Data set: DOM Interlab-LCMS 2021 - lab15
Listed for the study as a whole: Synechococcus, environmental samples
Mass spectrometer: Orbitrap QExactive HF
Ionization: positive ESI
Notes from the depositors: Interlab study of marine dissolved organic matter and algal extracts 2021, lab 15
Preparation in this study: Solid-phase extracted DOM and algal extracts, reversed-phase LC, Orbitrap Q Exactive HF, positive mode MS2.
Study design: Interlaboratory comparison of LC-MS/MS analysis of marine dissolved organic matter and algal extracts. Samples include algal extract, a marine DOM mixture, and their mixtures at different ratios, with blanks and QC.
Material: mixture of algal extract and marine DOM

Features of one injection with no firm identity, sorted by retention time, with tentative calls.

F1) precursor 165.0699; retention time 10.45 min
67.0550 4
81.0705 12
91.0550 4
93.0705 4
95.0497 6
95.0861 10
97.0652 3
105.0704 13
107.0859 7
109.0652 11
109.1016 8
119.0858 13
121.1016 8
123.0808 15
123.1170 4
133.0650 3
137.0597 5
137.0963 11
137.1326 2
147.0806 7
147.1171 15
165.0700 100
Formula: undetermined. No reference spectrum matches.

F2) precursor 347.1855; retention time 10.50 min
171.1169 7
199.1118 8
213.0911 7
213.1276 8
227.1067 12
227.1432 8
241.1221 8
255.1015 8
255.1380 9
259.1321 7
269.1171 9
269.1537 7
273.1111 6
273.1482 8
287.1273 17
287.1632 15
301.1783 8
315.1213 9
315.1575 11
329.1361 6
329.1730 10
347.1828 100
Fragments with one fitting formula: 171.1169 C13H15+. Formula: undetermined. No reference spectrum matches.

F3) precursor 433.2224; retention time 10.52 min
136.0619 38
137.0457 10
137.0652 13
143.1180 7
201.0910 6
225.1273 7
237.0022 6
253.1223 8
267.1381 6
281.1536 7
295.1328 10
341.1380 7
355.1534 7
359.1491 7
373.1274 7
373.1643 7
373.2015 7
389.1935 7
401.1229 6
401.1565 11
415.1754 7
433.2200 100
Precursor loses C2H4O2 to 373.2015. Fragment formulas: 373.2015 C22H29O5+, 359.1491 C20H23O6+, 281.1536 C19H21O2+, 253.1223 C17H17O2+, 225.1273 C16H17O+, 137.0457 C4H9O5+. Tentative composition C24H33O7+.
